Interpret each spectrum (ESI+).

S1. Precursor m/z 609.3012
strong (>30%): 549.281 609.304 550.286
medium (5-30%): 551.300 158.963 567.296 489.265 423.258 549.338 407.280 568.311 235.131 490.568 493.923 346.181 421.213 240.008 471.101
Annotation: Ion formula probably C33H46NaO9+. This scan alone may not settle the call. tR 6.1 min.
Annotated peaks: 421.213 C30H29O2+ | 423.258 C20H39O9+ | 549.281 C31H42NaO7+ | 609.304 C33H46NaO9+ (precursor)

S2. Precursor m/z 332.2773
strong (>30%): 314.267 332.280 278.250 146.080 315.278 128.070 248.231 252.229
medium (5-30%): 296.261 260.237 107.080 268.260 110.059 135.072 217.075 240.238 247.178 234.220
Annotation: Ion formula probably C18H38NO4+. This scan alone may not settle the call. tR 4.9 min.
Chance of each structure for C18H37NO4 [M+H]+: 0.10 batzellaside A, CCCCCCCCCCC(O)CC1CC(O)C(O)C(CO)N1 | 0.08 1-dodecyl-2-(hydroxymethyl)piperidine-3,4,5-triol, CCCCCCCCCCCCN1CC(O)C(O)C(O)C1CO | 0.03 CCCCCCCCCCCCC(O)C1NC(CO)C(O)C1O | 0.79 something else
Annotated peaks: 110.059 C6H8NO+ | 128.070 C6H10NO2+ | 146.080 C6H12NO3+ | 234.220 C16H28N+ | 252.229 C16H30NO+ | 260.237 C18H30N+ | 268.260 C17H34NO+ | 278.250 C18H32NO+ | 314.267 C18H36NO3+ | 332.280 C18H38NO4+ (precursor)

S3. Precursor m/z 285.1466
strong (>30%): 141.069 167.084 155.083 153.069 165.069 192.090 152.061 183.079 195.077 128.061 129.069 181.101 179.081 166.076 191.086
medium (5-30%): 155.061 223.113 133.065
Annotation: Ion formula probably C18H21O3+. tR 5.6 min.
Annotated peaks: 129.069 C10H9+ | 133.065 C9H9O+ | 141.069 C11H9+ | 153.069 C12H9+ | 165.069 C13H9+ | 167.084 C13H11+ | 181.101 C14H13+ | 183.079 C13H11O+ | 191.086 C15H11+ | 223.113 C16H15O+

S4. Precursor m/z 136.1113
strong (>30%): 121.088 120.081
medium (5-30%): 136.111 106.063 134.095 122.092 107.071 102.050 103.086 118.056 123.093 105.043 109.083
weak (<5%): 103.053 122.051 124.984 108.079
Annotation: Ion formula probably C9H14N+. This scan alone may not settle the call. tR 11.9 min.
Annotated peaks: 120.081 C8H10N+ | 136.111 C9H14N+ (precursor)

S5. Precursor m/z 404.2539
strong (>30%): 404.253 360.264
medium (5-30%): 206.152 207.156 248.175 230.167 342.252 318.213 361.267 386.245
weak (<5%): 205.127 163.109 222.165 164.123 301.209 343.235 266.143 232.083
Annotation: Ion formula probably C22H34N3O4+. This scan alone may not settle the call. tR 4.5 min.
Chance of each structure for C22H33N3O4 [M+H]+: 0.25 Crambescidin acid, CCC1C=CCCC2(CC3CCC4C(C(=O)O)C5(CCCC(C)O5)N=C(N2)N34)O1 | 0.75 something else
Annotated peaks: 163.109 C6H15N2O3+ | 206.152 C13H20NO+ | 230.167 C14H20N3+ | 248.175 C14H22N3O+ | 301.209 C15H29N2O4+ | 318.213 C18H28N3O2+ | 342.252 C21H32N3O+ | 343.235 C21H31N2O2+ | 360.264 C21H34N3O2+ | 386.245 C22H32N3O3+ | 404.253 C22H34N3O4+ (precursor)

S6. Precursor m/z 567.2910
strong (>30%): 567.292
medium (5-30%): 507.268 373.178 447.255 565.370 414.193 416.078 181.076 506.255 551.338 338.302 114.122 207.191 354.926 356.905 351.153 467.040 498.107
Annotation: Ion formula probably C31H44NaO8+. This scan alone may not settle the call. tR 5.8 min.

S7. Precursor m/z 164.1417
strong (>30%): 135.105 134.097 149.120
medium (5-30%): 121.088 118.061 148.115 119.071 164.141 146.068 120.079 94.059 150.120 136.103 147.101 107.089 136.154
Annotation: Likely formula C11H17N ([M+H]+, ion C11H18N+). tR 9.2 min.
Annotated peaks: 120.079 C8H10N+ | 134.097 C9H12N+ | 164.141 C11H18N+ (precursor)

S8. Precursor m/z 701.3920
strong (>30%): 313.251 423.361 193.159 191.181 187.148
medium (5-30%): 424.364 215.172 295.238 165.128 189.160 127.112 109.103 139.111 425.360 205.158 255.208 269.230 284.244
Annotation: Ion formula probably C36H61O11S+. This ion alone may not settle the call. tR 6.2 min.
Annotated peaks: 109.103 C8H13+ | 127.112 C8H15O+ | 139.111 C9H15O+ | 165.128 C11H17O+ | 187.148 C14H19+ | 191.181 C14H23+ | 193.159 C13H21O+ | 205.158 C14H21O+ | 255.208 C19H27+ | 269.230 C17H33S+ | 295.238 C22H31+ | 313.251 C22H33O+ | 425.360 C26H49O4+

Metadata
Organism listed for the study: Scleractinia
MS platform: maXis
Preparation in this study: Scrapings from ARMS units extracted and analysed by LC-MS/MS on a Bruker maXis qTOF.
Method: maXis qTOF LC-MS
Setting: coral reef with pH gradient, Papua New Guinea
Material: ARMS unit scrapings
Project: Papua New Guinea pH gradient ARMS
Repository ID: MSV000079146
